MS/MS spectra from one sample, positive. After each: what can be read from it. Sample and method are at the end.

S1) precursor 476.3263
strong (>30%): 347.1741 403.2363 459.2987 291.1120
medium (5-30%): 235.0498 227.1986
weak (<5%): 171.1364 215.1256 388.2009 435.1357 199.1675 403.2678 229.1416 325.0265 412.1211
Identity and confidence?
Ion formula probably C28H47NO3P+. Likely class: Benzene and substituted derivatives. Estimated probability 0.72. tR 705 s.
Peak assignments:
  459.2987 C28H44O3P+ (NH3 lost)
  403.2363 C24H36O3P+ (C4H11N lost)
  347.1741 C20H28O3P+
  291.1120 C16H20O3P+
  235.0498 C12H12O3P+
Ranked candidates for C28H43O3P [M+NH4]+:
  bis(2,4-ditert-butylphenyl) hydrogen phosphite, CC(C)(C)c1ccc(OP(O)Oc2ccc(C(C)(C)C)cc2C(C)(C)C)c(C(C)(C)C)c1 (0.44)
  other (0.56)

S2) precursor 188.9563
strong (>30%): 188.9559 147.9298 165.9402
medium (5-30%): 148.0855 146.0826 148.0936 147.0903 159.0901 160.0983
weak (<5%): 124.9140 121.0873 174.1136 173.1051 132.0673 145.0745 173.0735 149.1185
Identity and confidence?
Unknown. tR 710 s.

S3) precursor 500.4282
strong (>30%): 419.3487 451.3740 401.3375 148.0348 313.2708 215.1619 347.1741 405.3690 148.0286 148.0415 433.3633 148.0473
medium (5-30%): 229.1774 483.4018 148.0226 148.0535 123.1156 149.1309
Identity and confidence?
Ion formula probably C29H58NO5+. Estimated probability 0.57. tR 715 s.
Peak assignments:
  483.4018 C29H55O5+ (NH3 lost)
  451.3740 C28H51O4+ (CH7NO lost)
  433.3633 C28H49O3+ (CH9NO2 lost)
  419.3487 C27H47O3+ (C2H11NO2 lost)
  405.3690 C27H49O2+ (C2H9NO3 lost)
  401.3375 C27H45O2+ (C2H13NO3 lost)
  313.2708 C19H37O3+
  229.1774 C13H25O3+
  215.1619 C12H23O3+
  149.1309 C11H17+
  148.0226 C4H6NO5+
  123.1156 C9H15+

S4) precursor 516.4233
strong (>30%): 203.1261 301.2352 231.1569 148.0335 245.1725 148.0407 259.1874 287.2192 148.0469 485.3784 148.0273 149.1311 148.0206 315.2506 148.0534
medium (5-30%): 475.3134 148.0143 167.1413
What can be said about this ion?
Ranked ion formulas (unconfirmed): C29H58NO6+, score 0.35. By mass alone: 167.1413 C11H19O+, 149.1311 C11H17+. tR 726 s.

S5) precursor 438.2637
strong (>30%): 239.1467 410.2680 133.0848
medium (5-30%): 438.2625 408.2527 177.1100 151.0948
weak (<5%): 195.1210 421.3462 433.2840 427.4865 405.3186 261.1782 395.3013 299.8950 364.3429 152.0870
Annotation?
Mass differences fit CO to 410.2680, CH2O to 408.2527. By mass alone: 133.0848 C6H13O3+. tR 729 s.

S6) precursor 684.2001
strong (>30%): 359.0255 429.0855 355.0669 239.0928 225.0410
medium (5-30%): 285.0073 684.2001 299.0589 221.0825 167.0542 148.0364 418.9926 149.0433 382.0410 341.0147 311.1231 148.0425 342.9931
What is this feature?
Likely siloxane background ion. Estimated probability 0.95. tR 734 s.

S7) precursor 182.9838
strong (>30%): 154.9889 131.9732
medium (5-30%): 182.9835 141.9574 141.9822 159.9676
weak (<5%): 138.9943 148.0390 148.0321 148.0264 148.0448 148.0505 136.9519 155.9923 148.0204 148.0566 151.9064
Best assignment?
Likely inorganic or metal-containing ion. Estimated probability 0.80. tR 739 s.

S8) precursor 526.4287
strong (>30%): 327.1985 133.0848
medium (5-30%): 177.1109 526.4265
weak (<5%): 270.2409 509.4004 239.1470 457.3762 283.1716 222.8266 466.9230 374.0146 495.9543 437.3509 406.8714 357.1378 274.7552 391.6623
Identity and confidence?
Likely formula C27H56O8 ([M+NH4]+, ion C27H60NO8+). Likely class: Organooxygen compounds. Estimated probability 0.87. tR 742 s.
Peak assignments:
  526.4265 C27H60NO8+ (precursor)
  509.4004 C27H57O8+ (NH3 lost)
  327.1985 C14H31O8+
  270.2409 C16H32NO2+

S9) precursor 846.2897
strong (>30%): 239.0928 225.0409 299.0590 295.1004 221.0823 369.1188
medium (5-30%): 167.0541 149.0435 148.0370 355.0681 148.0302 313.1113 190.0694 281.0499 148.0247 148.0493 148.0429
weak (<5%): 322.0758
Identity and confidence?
Likely siloxane background ion. Estimated probability 0.95. tR 749 s.

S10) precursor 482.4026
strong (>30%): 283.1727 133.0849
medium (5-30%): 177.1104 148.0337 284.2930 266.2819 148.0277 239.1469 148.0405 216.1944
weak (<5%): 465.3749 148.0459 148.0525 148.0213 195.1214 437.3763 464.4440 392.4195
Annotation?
Likely formula C25H52O7 ([M+NH4]+, ion C25H56NO7+). Likely class: Organooxygen compounds. Estimated probability 0.88. tR 751 s.
Peak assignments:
  465.3749 C25H53O7+ (NH3 lost)
  283.1727 C12H27O7+
  239.1469 C10H23O6+
  216.1944 C12H26NO2+
Ranked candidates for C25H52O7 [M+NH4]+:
  CCCCCCCCCCCCCOCCOCCOCCOCCOCCOCCO (0.19)
  CCCCCCCCCCCC(C)OCCOCCOCCOCCOCCOCCO (in silico) (0.10)
  other (0.71)

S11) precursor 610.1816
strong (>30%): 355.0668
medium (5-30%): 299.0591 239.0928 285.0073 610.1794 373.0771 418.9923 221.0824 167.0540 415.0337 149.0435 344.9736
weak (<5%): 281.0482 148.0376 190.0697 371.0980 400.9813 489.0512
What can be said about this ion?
Likely siloxane background ion. Estimated probability 0.95. tR 752 s.

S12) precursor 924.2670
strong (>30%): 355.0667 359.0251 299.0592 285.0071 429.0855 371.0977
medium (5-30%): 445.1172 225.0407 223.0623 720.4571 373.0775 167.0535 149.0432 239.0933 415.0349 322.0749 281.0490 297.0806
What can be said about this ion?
Likely siloxane background ion. Estimated probability 0.95. tR 754 s.

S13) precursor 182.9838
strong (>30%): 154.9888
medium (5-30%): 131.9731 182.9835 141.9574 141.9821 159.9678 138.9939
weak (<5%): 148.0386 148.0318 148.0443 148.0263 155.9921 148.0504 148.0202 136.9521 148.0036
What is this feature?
Likely inorganic or metal-containing ion. This scan alone may not settle the call. Estimated probability 0.78. tR 766 s.

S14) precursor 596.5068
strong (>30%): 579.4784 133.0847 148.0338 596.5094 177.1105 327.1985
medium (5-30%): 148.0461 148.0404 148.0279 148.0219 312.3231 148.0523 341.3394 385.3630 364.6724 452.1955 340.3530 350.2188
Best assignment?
Mass differences fit NH3 to 579.4784. By mass alone: 133.0847 C6H13O3+. tR 767 s.

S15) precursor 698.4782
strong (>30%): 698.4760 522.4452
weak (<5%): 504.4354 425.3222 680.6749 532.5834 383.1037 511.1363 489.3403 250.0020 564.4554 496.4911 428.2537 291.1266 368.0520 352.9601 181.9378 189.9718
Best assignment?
Likely formula C36H69NO10 ([M+Na]+, ion C36H69NNaO10+). This ion alone may not settle the call. Estimated probability 0.86. tR 768 s.
Peak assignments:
  698.4760 C36H69NNaO10+ (precursor)
  522.4452 C30H61NNaO4+

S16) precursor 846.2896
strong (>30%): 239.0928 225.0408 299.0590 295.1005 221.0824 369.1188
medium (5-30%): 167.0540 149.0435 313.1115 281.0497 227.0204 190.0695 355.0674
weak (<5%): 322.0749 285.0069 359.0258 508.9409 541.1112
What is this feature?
Likely siloxane background ion. Estimated probability 0.95. tR 774 s.

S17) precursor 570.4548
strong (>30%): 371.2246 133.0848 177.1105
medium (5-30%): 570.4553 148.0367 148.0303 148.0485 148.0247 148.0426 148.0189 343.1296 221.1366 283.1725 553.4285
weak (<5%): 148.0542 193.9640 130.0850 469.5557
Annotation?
Likely formula C29H60O9 ([M+NH4]+, ion C29H64NO9+). This scan alone may not settle the call. Estimated probability 0.76. tR 787 s.
Peak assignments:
  570.4553 C29H64NO9+ (precursor)
  371.2246 C16H35O9+
  283.1725 C12H27O7+
  221.1366 C10H21O5+
  177.1105 C8H17O4+
  133.0848 C6H13O3+
Ranked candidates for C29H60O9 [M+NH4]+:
  CCCCCCCCCCCC(C)OCCOCCOCCOCCOCCOCCOCCOCCO (0.17)
  CCCCCCCCCCCCCOCCOCCOCCOCCOCCOCCOCCOCCO (0.05)
  other (0.78)

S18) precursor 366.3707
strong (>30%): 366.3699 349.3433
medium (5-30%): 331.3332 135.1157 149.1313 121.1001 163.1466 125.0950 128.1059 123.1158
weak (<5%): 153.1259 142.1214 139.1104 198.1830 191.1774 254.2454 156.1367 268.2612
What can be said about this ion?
Probably FA 24:1 amide, C24H47NO, as [M+H]+. Estimated probability 0.83. tR 788 s.
Peak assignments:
  366.3699 C24H48NO+ (precursor)
  349.3433 C24H45O+ (NH3 lost)
  331.3332 C24H43+ (H2O + NH3 lost)
  268.2612 C17H34NO+ (C7H14 lost)
  254.2454 C16H32NO+
  198.1830 C12H24NO+
  191.1774 C14H23+
  163.1466 C12H19+
  156.1367 C9H18NO+
  153.1259 C10H17O+
  149.1313 C11H17+
  142.1214 C8H16NO+
  139.1104 C9H15O+
  135.1157 C10H15+
  128.1059 C7H14NO+
  125.0950 C8H13O+
  123.1158 C9H15+
  121.1001 C9H13+

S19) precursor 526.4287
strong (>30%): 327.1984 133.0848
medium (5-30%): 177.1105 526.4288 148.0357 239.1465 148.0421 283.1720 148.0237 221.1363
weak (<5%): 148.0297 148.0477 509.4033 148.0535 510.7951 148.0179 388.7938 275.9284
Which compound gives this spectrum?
Likely formula C27H56O8 ([M+NH4]+, ion C27H60NO8+). Likely class: Organooxygen compounds. This scan alone may not settle the call. Estimated probability 0.82. tR 790 s.
Peak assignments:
  526.4288 C27H60NO8+ (precursor)
  327.1984 C14H31O8+
  283.1720 C12H27O7+
  239.1465 C10H23O6+

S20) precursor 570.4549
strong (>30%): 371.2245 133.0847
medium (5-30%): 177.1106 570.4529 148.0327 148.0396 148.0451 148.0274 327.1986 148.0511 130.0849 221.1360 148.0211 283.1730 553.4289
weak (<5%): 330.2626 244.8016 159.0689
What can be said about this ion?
By mass alone: 133.0847 C6H13O3+, 130.0849 C6H12NO2+. tR 810 s.

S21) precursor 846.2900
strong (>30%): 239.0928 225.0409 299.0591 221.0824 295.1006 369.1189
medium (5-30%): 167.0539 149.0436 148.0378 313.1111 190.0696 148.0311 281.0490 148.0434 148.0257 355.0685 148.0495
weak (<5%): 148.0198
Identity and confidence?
Likely siloxane background ion. Estimated probability 0.95. tR 813 s.

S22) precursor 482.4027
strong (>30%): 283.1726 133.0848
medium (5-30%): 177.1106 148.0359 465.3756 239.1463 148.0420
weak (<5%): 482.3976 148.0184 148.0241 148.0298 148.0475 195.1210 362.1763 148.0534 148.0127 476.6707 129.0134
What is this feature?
Likely formula C25H52O7 ([M+NH4]+, ion C25H56NO7+). Likely class: Organooxygen compounds. Estimated probability 0.89. tR 815 s.
Peak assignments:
  482.3976 C25H56NO7+ (precursor)
  465.3756 C25H53O7+ (NH3 lost)
  283.1726 C12H27O7+
  239.1463 C10H23O6+
Ranked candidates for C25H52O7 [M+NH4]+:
  CCCCCCCCCCCCCOCCOCCOCCOCCOCCOCCO (0.19)
  CCCCCCCCCCCC(C)OCCOCCOCCOCCOCCOCCO (in silico) (0.10)
  other (0.71)

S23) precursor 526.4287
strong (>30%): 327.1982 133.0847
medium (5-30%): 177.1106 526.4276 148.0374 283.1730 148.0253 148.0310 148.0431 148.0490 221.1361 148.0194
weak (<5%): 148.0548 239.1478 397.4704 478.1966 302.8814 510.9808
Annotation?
Likely formula C27H56O8 ([M+NH4]+, ion C27H60NO8+). Likely class: Organooxygen compounds. This scan alone may not settle the call. Estimated probability 0.83. tR 820 s.
Peak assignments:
  526.4276 C27H60NO8+ (precursor)
  327.1982 C14H31O8+
  283.1730 C12H27O7+
  239.1478 C10H23O6+

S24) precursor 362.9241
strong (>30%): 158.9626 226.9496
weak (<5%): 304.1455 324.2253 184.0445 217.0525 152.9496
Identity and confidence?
Likely inorganic or metal-containing ion. Estimated probability 0.65. tR 824 s.

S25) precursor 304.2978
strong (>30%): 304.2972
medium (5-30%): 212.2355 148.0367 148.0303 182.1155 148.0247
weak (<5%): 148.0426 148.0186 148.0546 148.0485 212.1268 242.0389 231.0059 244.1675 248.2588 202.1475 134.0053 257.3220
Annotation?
[M]+ of C21H38N; probably Benzododecinium, CCCCCCCCCCCC[N+](C)(C)Cc1ccccc1 or a near isomer. tR 825 s.

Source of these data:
Acquired on: Orbitrap Fusion
Study design: Interlaboratory comparison of LC-MS profiling of marine dissolved organic matter and algal extracts. Samples include algal extract alone, a marine DOM matrix, and mixtures of algal extract with the matrix at different proportions.
Preparation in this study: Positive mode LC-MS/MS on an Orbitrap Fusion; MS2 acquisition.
Method: positive mode, MS2, Orbitrap Fusion
Title: DOM Interlab-LCMS 2021 - lab20
Accession: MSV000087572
